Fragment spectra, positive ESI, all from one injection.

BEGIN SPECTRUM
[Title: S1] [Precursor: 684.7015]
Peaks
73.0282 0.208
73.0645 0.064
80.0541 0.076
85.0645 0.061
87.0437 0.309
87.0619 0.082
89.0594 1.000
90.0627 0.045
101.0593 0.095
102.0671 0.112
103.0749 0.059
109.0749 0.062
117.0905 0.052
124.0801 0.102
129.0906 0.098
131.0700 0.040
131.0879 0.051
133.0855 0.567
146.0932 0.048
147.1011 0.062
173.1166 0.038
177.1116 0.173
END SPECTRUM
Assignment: By mass alone: 147.1011 C7H15O3+, 133.0855 C6H13O3+, 129.0906 C7H13O2+, 117.0905 C6H13O2+, 103.0749 C5H11O2+, 101.0593 C5H9O2+, 89.0594 C4H9O2+, 87.0437 C4H7O2+, 85.0645 C5H9O+, 73.0645 C4H9O+, 73.0282 C3H5O2+. Eluted at 28.8 min.

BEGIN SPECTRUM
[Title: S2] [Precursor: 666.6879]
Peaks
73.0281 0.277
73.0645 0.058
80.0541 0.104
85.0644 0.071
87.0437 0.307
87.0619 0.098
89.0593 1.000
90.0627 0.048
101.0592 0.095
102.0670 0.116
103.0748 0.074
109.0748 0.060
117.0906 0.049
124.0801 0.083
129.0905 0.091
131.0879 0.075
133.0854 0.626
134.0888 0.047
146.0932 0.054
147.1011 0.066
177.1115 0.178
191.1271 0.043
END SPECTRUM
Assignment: By mass alone: 147.1011 C7H15O3+, 133.0854 C6H13O3+, 129.0905 C7H13O2+, 103.0748 C5H11O2+, 101.0592 C5H9O2+, 89.0593 C4H9O2+, 87.0437 C4H7O2+, 85.0644 C5H9O+, 73.0645 C4H9O+, 73.0281 C3H5O2+. Eluted at 28.6 min.

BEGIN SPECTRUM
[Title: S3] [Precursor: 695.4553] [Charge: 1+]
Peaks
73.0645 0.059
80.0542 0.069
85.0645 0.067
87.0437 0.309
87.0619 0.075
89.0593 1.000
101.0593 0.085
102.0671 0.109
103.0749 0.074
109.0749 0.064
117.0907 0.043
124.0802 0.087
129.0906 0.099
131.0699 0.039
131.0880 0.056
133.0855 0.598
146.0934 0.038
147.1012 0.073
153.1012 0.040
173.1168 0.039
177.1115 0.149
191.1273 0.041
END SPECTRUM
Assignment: Ranked ion formulas (unconfirmed): C35H67O13+ (78% of fragment height). By mass alone: 147.1012 C7H15O3+, 133.0855 C6H13O3+, 129.0906 C7H13O2+, 103.0749 C5H11O2+, 101.0593 C5H9O2+, 89.0593 C4H9O2+, 87.0437 C4H7O2+, 85.0645 C5H9O+, 73.0645 C4H9O+. Eluted at 28.7 min.

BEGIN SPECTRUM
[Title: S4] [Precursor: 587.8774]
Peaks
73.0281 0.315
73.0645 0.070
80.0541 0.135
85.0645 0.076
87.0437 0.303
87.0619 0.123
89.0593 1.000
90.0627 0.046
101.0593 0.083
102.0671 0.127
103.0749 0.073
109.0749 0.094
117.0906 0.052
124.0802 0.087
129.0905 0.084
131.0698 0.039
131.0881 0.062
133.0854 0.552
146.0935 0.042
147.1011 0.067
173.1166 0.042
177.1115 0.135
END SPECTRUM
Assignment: By mass alone: 147.1011 C7H15O3+, 133.0854 C6H13O3+, 129.0905 C7H13O2+, 117.0906 C6H13O2+, 103.0749 C5H11O2+, 101.0593 C5H9O2+, 89.0593 C4H9O2+, 87.0437 C4H7O2+, 85.0645 C5H9O+, 73.0645 C4H9O+, 73.0281 C3H5O2+. Eluted at 28.6 min.

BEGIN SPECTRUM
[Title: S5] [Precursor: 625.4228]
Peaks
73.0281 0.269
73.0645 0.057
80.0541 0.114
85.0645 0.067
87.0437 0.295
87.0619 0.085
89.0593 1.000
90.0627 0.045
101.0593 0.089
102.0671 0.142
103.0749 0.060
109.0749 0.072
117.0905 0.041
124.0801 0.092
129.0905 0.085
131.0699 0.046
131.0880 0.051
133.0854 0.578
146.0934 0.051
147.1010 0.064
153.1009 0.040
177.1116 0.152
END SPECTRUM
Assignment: By mass alone: 147.1010 C7H15O3+, 133.0854 C6H13O3+, 129.0905 C7H13O2+, 103.0749 C5H11O2+, 101.0593 C5H9O2+, 89.0593 C4H9O2+, 87.0437 C4H7O2+, 85.0645 C5H9O+, 73.0645 C4H9O+, 73.0281 C3H5O2+. Eluted at 28.6 min.

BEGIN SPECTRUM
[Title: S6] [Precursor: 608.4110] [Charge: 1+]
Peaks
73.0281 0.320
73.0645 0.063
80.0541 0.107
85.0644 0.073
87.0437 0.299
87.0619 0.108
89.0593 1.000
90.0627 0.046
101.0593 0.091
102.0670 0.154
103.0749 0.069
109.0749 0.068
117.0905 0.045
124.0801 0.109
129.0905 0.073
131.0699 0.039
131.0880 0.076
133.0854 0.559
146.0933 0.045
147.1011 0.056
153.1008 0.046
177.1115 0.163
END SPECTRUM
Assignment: Ranked ion formulas (unconfirmed): C32H59NNaO8+ (74% of fragment height). By mass alone: 147.1011 C7H15O3+, 133.0854 C6H13O3+, 129.0905 C7H13O2+, 103.0749 C5H11O2+, 101.0593 C5H9O2+, 89.0593 C4H9O2+, 87.0437 C4H7O2+, 85.0644 C5H9O+, 73.0645 C4H9O+, 73.0281 C3H5O2+. Eluted at 28.7 min.

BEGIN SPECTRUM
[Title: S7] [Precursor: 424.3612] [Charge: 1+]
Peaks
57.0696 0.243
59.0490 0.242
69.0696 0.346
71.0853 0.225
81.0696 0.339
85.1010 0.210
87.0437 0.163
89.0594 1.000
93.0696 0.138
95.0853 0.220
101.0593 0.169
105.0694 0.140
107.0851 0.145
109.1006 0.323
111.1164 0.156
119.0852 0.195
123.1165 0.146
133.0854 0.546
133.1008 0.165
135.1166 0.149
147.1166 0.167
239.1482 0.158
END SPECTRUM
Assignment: Likely Laureth-5, CCCCCCCCCCCCOCCOCCOCCOCCOCCO or a close isomer (C22H46O6, [M+NH4]+). Confidence 0.76. Eluted at 28.5 min.
Peaks: m/z 57.0696 C4H9+; m/z 59.0490 C3H7O+; m/z 69.0696 C5H9+; m/z 71.0853 C5H11+; m/z 81.0696 C6H9+; m/z 85.1010 C6H13+; m/z 87.0437 C4H7O2+; m/z 93.0696 C7H9+; m/z 95.0853 C7H11+; m/z 101.0593 C5H9O2+; m/z 105.0694 C8H9+; m/z 107.0851 C8H11+; m/z 109.1006 C8H13+; m/z 111.1164 C8H15+; m/z 119.0852 C9H11+; m/z 123.1165 C9H15+; m/z 133.1008 C10H13+; m/z 135.1166 C10H15+; m/z 147.1166 C11H15+; m/z 239.1482 C10H23O6+
Structure candidates for C22H46O6 [M+NH4]+, most likely first: Laureth-5, CCCCCCCCCCCCOCCOCCOCCOCCOCCO: 26%; CCCCCCC(C)CCCCOCCOCCOCCOCCOCCO: 3%; CCCCCCCCC(C)CCOCCOCCOCCOCCOCCO: 3%; other: 68%

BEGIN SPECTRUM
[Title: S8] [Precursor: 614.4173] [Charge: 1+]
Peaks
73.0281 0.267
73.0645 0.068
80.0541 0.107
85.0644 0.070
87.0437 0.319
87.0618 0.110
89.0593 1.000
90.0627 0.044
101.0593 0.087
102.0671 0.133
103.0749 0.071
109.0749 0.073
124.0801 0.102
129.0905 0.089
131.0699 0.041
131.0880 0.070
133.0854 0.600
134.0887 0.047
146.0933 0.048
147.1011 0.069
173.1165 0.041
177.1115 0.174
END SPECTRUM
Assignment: By mass alone: 147.1011 C7H15O3+, 133.0854 C6H13O3+, 129.0905 C7H13O2+, 103.0749 C5H11O2+, 101.0593 C5H9O2+, 89.0593 C4H9O2+, 87.0437 C4H7O2+, 85.0644 C5H9O+, 73.0645 C4H9O+, 73.0281 C3H5O2+. Eluted at 28.6 min.

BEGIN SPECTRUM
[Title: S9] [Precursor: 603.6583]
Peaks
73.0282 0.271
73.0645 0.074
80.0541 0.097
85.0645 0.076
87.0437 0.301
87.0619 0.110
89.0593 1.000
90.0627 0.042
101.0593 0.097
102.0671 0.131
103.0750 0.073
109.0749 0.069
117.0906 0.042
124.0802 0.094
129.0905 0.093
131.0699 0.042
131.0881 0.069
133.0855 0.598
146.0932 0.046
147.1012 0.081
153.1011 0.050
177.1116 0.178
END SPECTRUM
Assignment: By mass alone: 147.1012 C7H15O3+, 133.0855 C6H13O3+, 129.0905 C7H13O2+, 103.0750 C5H11O2+, 101.0593 C5H9O2+, 89.0593 C4H9O2+, 87.0437 C4H7O2+, 85.0645 C5H9O+, 73.0645 C4H9O+, 73.0282 C3H5O2+. Eluted at 28.6 min.

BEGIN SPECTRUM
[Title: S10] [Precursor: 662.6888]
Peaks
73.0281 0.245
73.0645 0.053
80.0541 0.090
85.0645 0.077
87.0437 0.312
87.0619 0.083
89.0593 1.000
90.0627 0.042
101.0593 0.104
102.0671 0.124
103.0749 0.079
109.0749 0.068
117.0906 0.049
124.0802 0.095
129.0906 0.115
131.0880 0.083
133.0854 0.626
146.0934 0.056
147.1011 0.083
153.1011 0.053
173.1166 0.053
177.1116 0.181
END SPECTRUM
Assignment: By mass alone: 173.1166 C9H17O3+, 147.1011 C7H15O3+, 133.0854 C6H13O3+, 129.0906 C7H13O2+, 103.0749 C5H11O2+, 101.0593 C5H9O2+, 89.0593 C4H9O2+, 87.0437 C4H7O2+, 85.0645 C5H9O+, 73.0645 C4H9O+, 73.0281 C3H5O2+. Eluted at 28.7 min.

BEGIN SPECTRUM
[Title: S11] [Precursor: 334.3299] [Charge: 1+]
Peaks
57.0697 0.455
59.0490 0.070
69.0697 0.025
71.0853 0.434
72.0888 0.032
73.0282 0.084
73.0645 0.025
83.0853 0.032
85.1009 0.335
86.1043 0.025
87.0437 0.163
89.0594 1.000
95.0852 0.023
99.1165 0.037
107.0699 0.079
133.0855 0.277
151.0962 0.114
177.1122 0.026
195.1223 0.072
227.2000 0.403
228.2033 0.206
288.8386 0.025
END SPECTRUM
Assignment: C19H44NO3+; most likely C19H40O3 as [M+NH4]+. No structure assigned. Confidence 0.80. Eluted at 28.5 min.
Peaks: m/z 57.0697 C4H9+; m/z 59.0490 C3H7O+; m/z 71.0853 C5H11+; m/z 73.0282 C3H5O2+; m/z 85.1009 C6H13+; m/z 87.0437 C4H7O2+; m/z 107.0699 C4H11O3+
Structure candidates for C19H40O3 [M+NH4]+, most likely first: 2-(2-pentadecoxyethoxy)ethanol, CCCCCCCCCCCCCCCOCCOCCO: 46%; other: 54%

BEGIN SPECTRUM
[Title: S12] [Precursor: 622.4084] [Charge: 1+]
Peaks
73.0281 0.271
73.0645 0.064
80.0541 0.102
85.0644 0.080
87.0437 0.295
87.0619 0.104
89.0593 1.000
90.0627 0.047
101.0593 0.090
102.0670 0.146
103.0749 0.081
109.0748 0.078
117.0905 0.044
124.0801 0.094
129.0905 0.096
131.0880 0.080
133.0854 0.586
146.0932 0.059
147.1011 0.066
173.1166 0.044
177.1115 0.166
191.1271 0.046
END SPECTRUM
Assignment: By mass alone: 147.1011 C7H15O3+, 133.0854 C6H13O3+, 129.0905 C7H13O2+, 103.0749 C5H11O2+, 101.0593 C5H9O2+, 89.0593 C4H9O2+, 87.0437 C4H7O2+, 85.0644 C5H9O+, 73.0645 C4H9O+, 73.0281 C3H5O2+. Eluted at 28.8 min.

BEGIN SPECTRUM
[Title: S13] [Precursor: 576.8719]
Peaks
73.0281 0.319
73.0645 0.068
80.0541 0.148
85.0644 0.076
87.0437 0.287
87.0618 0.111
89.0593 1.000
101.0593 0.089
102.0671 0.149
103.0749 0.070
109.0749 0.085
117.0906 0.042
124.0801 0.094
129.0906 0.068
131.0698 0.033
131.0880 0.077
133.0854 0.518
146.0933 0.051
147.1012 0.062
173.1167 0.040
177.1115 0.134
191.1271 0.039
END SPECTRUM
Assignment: By mass alone: 147.1012 C7H15O3+, 133.0854 C6H13O3+, 129.0906 C7H13O2+, 103.0749 C5H11O2+, 101.0593 C5H9O2+, 89.0593 C4H9O2+, 87.0437 C4H7O2+, 85.0644 C5H9O+, 73.0645 C4H9O+, 73.0281 C3H5O2+. Eluted at 28.6 min.

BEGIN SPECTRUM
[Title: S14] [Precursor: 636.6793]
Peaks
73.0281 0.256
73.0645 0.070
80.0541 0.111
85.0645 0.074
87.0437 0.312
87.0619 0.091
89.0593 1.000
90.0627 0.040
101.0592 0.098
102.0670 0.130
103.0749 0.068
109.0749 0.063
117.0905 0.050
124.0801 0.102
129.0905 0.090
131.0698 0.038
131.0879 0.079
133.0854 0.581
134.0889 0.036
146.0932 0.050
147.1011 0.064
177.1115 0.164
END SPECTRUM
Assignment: By mass alone: 147.1011 C7H15O3+, 133.0854 C6H13O3+, 129.0905 C7H13O2+, 103.0749 C5H11O2+, 101.0592 C5H9O2+, 89.0593 C4H9O2+, 87.0437 C4H7O2+, 85.0645 C5H9O+, 73.0645 C4H9O+, 73.0281 C3H5O2+. Eluted at 28.7 min.

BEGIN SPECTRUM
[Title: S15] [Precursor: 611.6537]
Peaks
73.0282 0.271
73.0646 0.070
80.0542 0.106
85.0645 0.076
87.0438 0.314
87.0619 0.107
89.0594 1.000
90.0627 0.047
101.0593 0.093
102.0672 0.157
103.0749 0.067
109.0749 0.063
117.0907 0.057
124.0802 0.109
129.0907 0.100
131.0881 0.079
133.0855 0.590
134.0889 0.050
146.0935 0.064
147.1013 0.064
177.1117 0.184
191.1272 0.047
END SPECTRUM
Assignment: By mass alone: 147.1013 C7H15O3+, 133.0855 C6H13O3+, 129.0907 C7H13O2+, 117.0907 C6H13O2+, 103.0749 C5H11O2+, 101.0593 C5H9O2+, 89.0594 C4H9O2+, 87.0438 C4H7O2+, 85.0645 C5H9O+, 73.0646 C4H9O+, 73.0282 C3H5O2+. Eluted at 28.4 min.

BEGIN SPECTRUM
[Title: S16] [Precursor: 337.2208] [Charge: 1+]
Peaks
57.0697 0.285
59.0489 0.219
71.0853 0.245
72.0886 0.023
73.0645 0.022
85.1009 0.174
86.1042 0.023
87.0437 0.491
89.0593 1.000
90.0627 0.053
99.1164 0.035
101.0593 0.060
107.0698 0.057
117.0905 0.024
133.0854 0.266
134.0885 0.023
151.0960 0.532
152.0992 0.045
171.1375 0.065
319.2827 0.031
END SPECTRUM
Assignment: C16H33O7+; most likely C16H32O7 as [M+H]+. No structure assigned. Confidence 0.88. Eluted at 28.6 min.
Peaks: m/z 57.0697 C4H9+; m/z 59.0489 C3H7O+; m/z 71.0853 C5H11+; m/z 85.1009 C6H13+; m/z 87.0437 C4H7O2+; m/z 89.0593 C4H9O2+; m/z 101.0593 C5H9O2+; m/z 107.0698 C4H11O3+; m/z 133.0854 C6H13O3+; m/z 151.0960 C6H15O4+; m/z 171.1375 C10H19O2+

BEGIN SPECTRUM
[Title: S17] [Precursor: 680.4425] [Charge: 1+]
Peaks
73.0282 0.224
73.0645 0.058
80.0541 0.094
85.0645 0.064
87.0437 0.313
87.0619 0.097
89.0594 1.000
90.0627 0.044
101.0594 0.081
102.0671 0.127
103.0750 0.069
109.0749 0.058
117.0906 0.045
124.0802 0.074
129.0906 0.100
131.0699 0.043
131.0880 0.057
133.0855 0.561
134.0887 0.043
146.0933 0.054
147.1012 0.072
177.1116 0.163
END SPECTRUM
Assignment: By mass alone: 147.1012 C7H15O3+, 133.0855 C6H13O3+, 129.0906 C7H13O2+, 103.0750 C5H11O2+, 101.0594 C5H9O2+, 89.0594 C4H9O2+, 87.0437 C4H7O2+, 85.0645 C5H9O+, 73.0645 C4H9O+, 73.0282 C3H5O2+. Eluted at 28.6 min.

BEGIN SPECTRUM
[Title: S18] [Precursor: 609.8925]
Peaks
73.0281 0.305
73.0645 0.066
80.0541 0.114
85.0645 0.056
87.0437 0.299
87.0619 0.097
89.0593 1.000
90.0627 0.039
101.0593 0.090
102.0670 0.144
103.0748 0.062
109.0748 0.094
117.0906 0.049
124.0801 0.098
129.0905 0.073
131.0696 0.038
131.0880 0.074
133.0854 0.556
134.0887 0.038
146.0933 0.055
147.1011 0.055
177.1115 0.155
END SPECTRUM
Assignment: By mass alone: 147.1011 C7H15O3+, 133.0854 C6H13O3+, 129.0905 C7H13O2+, 103.0748 C5H11O2+, 101.0593 C5H9O2+, 89.0593 C4H9O2+, 87.0437 C4H7O2+, 85.0645 C5H9O+, 73.0645 C4H9O+, 73.0281 C3H5O2+. Eluted at 28.8 min.

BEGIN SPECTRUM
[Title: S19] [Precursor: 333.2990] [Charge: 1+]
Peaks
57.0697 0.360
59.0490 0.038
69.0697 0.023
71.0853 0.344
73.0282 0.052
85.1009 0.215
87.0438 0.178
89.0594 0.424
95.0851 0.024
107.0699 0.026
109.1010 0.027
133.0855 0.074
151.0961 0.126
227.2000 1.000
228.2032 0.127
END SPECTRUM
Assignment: The ion is C19H41O4+. Likely class: Organooxygen compounds. Confidence 0.98. Eluted at 28.8 min.
Peaks: m/z 57.0697 C4H9+; m/z 71.0853 C5H11+; m/z 73.0282 C3H5O2+; m/z 85.1009 C6H13+; m/z 87.0438 C4H7O2+; m/z 151.0961 C6H15O4+

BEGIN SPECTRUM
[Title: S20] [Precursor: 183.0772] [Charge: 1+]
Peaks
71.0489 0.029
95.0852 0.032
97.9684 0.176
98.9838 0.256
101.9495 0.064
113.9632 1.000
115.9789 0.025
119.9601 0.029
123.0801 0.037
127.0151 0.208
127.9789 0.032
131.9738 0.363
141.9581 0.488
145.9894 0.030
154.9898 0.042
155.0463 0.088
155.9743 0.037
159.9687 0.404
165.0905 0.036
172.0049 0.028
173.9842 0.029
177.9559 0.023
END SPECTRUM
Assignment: Best ion formula, uncertain: C6H16O4P+. Much of the strong signal is not assigned to this ion. Eluted at 28.6 min.

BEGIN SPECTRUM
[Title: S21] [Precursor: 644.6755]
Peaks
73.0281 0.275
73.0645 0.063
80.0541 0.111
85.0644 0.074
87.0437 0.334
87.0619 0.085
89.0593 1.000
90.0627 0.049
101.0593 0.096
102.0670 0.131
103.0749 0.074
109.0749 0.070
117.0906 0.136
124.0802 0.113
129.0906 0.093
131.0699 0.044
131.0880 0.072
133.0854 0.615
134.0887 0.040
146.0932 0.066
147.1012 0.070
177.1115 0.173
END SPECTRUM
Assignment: By mass alone: 147.1012 C7H15O3+, 133.0854 C6H13O3+, 129.0906 C7H13O2+, 117.0906 C6H13O2+, 103.0749 C5H11O2+, 101.0593 C5H9O2+, 89.0593 C4H9O2+, 87.0437 C4H7O2+, 85.0644 C5H9O+, 73.0645 C4H9O+, 73.0281 C3H5O2+. Eluted at 28.7 min.

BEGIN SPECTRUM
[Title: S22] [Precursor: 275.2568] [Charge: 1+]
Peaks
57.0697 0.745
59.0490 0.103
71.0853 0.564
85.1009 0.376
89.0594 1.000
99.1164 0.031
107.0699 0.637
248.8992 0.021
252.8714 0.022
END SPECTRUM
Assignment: Likely 2-(2-dodecoxyethoxy)ethanol, CCCCCCCCCCCCOCCOCCO or a close isomer (C16H34O3, [M+H]+). Likely class: Organooxygen compounds. Confidence 0.77. Eluted at 28.5 min.
Peaks: m/z 57.0697 C4H9+; m/z 59.0490 C3H7O+; m/z 71.0853 C5H11+; m/z 85.1009 C6H13+; m/z 107.0699 C4H11O3+
Structure candidates for C16H34O3 [M+H]+, most likely first: 2-(2-dodecoxyethoxy)ethanol, CCCCCCCCCCCCOCCOCCO: 77%; other: 23%

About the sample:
Organism or sample type: Archangium primigenium
Acquired on: Orbitrap Fusion
Method: Orbitrap Fusion
Data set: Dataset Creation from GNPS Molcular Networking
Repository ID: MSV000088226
